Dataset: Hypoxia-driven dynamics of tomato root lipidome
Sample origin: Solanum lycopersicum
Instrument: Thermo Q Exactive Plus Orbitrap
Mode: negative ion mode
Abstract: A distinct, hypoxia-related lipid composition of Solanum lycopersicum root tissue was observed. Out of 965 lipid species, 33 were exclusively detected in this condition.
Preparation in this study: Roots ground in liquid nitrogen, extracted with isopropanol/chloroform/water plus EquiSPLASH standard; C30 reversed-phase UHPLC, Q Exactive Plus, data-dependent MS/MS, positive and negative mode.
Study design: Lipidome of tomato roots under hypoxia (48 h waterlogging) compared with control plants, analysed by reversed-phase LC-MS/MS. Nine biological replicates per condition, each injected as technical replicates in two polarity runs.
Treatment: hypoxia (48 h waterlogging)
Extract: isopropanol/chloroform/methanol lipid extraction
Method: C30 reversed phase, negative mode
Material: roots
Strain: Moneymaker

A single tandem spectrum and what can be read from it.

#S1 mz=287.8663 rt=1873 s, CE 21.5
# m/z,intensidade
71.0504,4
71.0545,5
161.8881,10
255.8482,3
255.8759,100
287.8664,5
Likely inorganic or metal-containing ion. A better scan would help confirm this. (p = 0.78)
